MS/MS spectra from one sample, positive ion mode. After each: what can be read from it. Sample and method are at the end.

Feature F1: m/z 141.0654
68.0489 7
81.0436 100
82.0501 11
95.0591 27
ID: [M+H]+ of C6H8N2O2, probably imidazole propionate, O=C(O)CCc1c[nH]cn1. Class: Azoles. Confidence 0.71. It comes off at 0.3 min.
Assigned peaks: 68.0489 = C4H6N+ | 81.0436 = C4H5N2+ (*Cc1c[nH]cn1) | 95.0591 = C5H7N2+
Possible structures for C6H8N2O2 [M+H]+ (probability): imidazole propionate, O=C(O)CCc1c[nH]cn1, p=0.71 | none of these, p=0.29

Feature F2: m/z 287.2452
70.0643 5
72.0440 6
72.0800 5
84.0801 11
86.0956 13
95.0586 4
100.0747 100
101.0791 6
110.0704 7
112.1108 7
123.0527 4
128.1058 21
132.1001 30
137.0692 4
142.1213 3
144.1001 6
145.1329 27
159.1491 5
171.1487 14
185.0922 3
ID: Tentative composition C14H31N4O2+. Confidence 0.53. It comes off at 0.3 min.
Assigned peaks: 70.0643 = C4H8N+ | 72.0440 = C3H6NO+ | 72.0800 = C4H10N+ | 84.0801 = C5H10N+ | 86.0956 = C5H12N+ | 100.0747 = C5H10NO+ | 110.0704 = C5H8N3+ | 112.1108 = C7H14N+ | 128.1058 = C7H14NO+ | 132.1001 = C6H14NO2+ | 144.1001 = C7H14NO2+ | 145.1329 = C7H17N2O+ | 171.1487 = C9H19N2O+
Possible structures for C14H30N4O2 [M+H]+ (probability): N1,N12-Diacetylspermine, CC(=O)NCCCNCCCCNCCCNC(C)=O, p=0.21 | CC(=O)NCCCCCNCCNCCCNC(C)=O (in silico), p=0.03 | none of these, p=0.76

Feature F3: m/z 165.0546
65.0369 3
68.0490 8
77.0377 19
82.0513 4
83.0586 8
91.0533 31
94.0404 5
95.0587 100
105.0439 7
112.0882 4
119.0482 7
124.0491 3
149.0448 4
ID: Ion formula C9H9O3+; adduct and structure open. A better scan would help confirm this. Much of the strong signal is not assigned to this ion. It comes off at 0.3 min.

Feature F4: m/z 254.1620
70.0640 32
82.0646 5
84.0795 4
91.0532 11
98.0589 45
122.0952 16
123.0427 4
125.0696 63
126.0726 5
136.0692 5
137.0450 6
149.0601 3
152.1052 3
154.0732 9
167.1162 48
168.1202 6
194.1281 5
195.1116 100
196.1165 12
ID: [M+H]+ of C11H19N5O2; a weak lead is Verpacamide A, NC(N)=NCCCC1NC(=O)C2CCCN2C1=O or something close to it. Class: Carboxylic acids and derivatives. Confidence 0.66. It comes off at 0.4 min.
Assigned peaks: 70.0640 = C4H8N+ | 82.0646 = C5H8N+ | 84.0795 = C5H10N+ | 91.0532 = C7H7+ | 98.0589 = C5H8NO+ | 122.0952 = C8H12N+ | 125.0696 = C6H9N2O+ | 137.0450 = C5H5N4O+ | 167.1162 = C9H15N2O+ | 194.1281 = C10H16N3O+ | 195.1116 = C10H15N2O2+
Possible structures for C11H19N5O2 [M+H]+ (probability): Verpacamide A, NC(N)=NCCCC1NC(=O)C2CCCN2C1=O, p=0.66 | none of these, p=0.34

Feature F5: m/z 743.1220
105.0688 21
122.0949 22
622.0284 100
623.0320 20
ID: By mass alone: 122.0949 C8H12N+, 105.0688 C8H9+. It comes off at 0.7 min.

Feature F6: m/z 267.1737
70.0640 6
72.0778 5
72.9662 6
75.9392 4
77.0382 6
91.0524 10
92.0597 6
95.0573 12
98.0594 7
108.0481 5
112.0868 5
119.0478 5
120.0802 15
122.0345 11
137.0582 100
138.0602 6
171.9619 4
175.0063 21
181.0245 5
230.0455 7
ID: By mass alone: 77.0382 C6H5+. Candidate ion formulas, none certain: C12H28O4P+ 0.11. It comes off at 1.0 min.

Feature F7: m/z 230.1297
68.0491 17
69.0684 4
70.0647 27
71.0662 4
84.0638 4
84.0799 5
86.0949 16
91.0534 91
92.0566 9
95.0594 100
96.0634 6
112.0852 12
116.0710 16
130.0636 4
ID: [M+H]+ of C13H15N3O; best candidate, uncertain: N-[2-(1H-imidazol-5-yl)ethyl]-2-phenylacetamide, O=C(Cc1ccccc1)NCCc1cnc[nH]1. Confidence 0.57. It comes off at 1.1 min.
Assigned peaks: 68.0491 = C4H6N+ | 69.0684 = C5H9+ | 70.0647 = C4H8N+ | 84.0799 = C5H10N+ | 86.0949 = C5H12N+ | 91.0534 = C7H7+ | 95.0594 = C5H7N2+ | 112.0852 = C5H10N3+
Possible structures for C13H15N3O [M+H]+ (probability): N-[2-(1H-imidazol-5-yl)ethyl]-2-phenylacetamide, O=C(Cc1ccccc1)NCCc1cnc[nH]1, p=0.57 | N-[2-(1H-imidazol-2-yl)ethyl]-2-phenylacetamide, O=C(Cc1ccccc1)NCCc1ncc[nH]1, p=0.03 | none of these, p=0.40

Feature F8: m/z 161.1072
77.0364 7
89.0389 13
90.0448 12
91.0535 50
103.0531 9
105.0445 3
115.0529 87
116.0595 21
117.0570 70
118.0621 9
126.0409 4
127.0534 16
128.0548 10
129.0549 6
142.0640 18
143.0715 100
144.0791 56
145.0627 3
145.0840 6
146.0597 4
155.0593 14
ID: [M+H]+ of C10H12N2, probably Tryptamine, NCCc1c[nH]c2ccccc12. Class: Indoles and derivatives. Confidence 0.78. It comes off at 1.3 min.
Assigned peaks: 89.0389 = C7H5+ | 90.0448 = C7H6+• | 91.0535 = C7H7+ | 103.0531 = C8H7+ | 115.0529 = C9H7+ | 117.0570 = C8H7N+• | 143.0715 = C10H9N+• | 144.0791 = C10H10N+
Possible structures for C10H12N2 [M+H]+ (probability): Tryptamine, NCCc1c[nH]c2ccccc12, p=0.78 | none of these, p=0.22

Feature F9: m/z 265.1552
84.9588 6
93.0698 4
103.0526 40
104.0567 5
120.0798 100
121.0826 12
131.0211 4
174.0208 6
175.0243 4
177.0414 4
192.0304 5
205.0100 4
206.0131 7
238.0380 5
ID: [M+H]+ of C14H20N2O3; probably Phenylalanylvaline, CC(C)C(NC(=O)C(N)Cc1ccccc1)C(=O)O or a near isomer. Class: Carboxylic acids and derivatives. Confidence 0.74. It comes off at 1.8 min.
Assigned peaks: 93.0698 = C7H9+ | 103.0526 = C8H7+ | 120.0798 = C8H10N+
Possible structures for C14H20N2O3 [M+H]+ (probability): Phenylalanylvaline, CC(C)C(NC(=O)C(N)Cc1ccccc1)C(=O)O, p=0.74 | none of these, p=0.26

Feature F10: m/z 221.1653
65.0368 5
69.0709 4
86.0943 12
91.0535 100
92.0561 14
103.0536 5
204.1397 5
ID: Tentative composition C13H21N2O+. This spectrum alone may not be enough to confirm it. Confidence 0.73. It comes off at 1.9 min.
Assigned peaks: 91.0535 = C7H7+ | 103.0536 = C8H7+
Possible structures for C13H20N2O [M+H]+ (probability): N-(5-aminopentyl)-2-phenylacetamide, NCCCCCNC(=O)Cc1ccccc1 (in silico), p=0.14 | none of these, p=0.86

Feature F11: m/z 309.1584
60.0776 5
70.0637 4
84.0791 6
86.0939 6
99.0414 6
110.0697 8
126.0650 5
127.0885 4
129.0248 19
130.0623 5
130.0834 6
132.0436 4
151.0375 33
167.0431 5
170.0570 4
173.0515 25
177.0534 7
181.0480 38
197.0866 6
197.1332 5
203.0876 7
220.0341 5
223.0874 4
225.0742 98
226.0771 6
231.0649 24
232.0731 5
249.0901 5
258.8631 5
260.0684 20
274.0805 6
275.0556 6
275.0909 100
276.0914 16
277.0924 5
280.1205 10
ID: By mass alone: 110.0697 C5H8N3+, 84.0791 C5H10N+. It comes off at 2.3 min.

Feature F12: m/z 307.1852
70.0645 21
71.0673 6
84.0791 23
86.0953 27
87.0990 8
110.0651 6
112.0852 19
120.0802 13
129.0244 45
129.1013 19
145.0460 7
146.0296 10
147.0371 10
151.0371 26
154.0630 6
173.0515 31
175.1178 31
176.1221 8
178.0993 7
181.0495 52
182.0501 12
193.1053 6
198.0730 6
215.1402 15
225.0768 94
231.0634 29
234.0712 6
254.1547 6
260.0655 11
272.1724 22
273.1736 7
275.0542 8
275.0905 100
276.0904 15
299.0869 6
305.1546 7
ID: By mass alone: 120.0802 C8H10N+, 86.0953 C5H12N+, 84.0791 C5H10N+, 70.0645 C4H8N+. Possible markers: 86.0953 (leucine or isoleucine immonium), 84.0791 (lysine or pipecolate immonium), 70.0645 (proline immonium). It comes off at 2.4 min.

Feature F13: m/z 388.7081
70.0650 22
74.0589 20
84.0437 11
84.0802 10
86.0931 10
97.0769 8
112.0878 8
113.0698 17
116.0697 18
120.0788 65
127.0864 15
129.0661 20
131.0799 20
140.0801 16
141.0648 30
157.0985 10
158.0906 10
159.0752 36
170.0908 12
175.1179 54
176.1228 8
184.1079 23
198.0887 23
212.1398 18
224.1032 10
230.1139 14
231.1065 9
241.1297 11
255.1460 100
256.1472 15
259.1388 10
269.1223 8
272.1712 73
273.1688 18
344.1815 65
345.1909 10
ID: By mass alone: 158.0906 C6H12N3O2+, 140.0801 C6H10N3O+, 131.0799 C5H11N2O2+, 127.0864 C6H11N2O+, 116.0697 C5H10NO2+, 113.0698 C5H9N2O+, 84.0802 C5H10N+, 84.0437 C4H6NO+, 74.0589 C3H8NO+, 70.0650 C4H8N+. Possible markers: 70.0650 (proline immonium). It comes off at 2.5 min.

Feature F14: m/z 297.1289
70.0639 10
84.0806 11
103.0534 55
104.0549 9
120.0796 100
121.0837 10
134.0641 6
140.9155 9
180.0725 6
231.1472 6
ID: [M+H]+ of C14H20N2O3S; a weak lead is H-Phe-Met-OH, CSCCC(NC(=O)C(N)Cc1ccccc1)C(=O)O or something close to it. Class: Carboxylic acids and derivatives. Confidence 0.65. It comes off at 2.5 min.
Assigned peaks: 70.0639 = C4H8N+ | 84.0806 = C5H10N+ | 103.0534 = C8H7+ | 120.0796 = C8H10N+ | 231.1472 = C14H19N2O+
Possible structures for C14H20N2O3S [M+H]+ (probability): H-Phe-Met-OH, CSCCC(NC(=O)C(N)Cc1ccccc1)C(=O)O, p=0.65 | none of these, p=0.35

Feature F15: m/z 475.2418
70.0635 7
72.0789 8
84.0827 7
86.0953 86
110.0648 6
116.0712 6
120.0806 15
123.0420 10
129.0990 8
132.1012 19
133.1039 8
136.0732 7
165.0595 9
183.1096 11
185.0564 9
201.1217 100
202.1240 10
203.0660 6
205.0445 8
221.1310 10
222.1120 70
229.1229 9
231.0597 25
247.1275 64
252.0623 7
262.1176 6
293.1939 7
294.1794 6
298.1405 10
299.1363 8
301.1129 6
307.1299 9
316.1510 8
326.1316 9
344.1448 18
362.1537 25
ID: Tentative composition C20H35N4O9+. Confidence 0.77. It comes off at 2.7 min.
Assigned peaks: 70.0635 = C4H8N+ | 86.0953 = C5H12N+ | 120.0806 = C8H10N+ | 132.1012 = C6H14NO2+ | 201.1217 = C9H17N2O3+ | 205.0445 = C6H9N2O6+ | 221.1310 = C17H17+ | 222.1120 = C12H16NO3+ | 231.0597 = C8H11N2O6+ | 247.1275 = C10H19N2O5+ | 252.0623 = C15H10NO3+ | 294.1794 = C15H24N3O3+ | 298.1405 = C18H20NO3+ | 299.1363 = C17H19N2O3+ | 301.1129 = C11H17N4O6+ | 316.1510 = C18H22NO4+ | 326.1316 = C14H20N3O6+ | 362.1537 = C14H24N3O8+

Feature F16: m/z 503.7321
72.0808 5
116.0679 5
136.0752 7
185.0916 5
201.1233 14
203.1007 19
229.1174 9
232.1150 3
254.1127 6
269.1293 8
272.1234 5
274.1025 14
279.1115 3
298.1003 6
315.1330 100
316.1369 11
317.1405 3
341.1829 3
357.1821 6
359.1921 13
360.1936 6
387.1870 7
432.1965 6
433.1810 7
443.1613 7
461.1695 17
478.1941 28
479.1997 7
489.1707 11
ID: By mass alone: 136.0752 C8H10NO+, 72.0808 C4H10N+. It comes off at 2.7 min.

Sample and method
Source: Homo sapiens
MS platform: maXis
Preparation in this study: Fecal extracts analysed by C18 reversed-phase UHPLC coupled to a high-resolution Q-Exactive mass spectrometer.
This injection: material: feces; clinical group: Crohn's disease
Title: IBD Severity Part 2 Human Samples
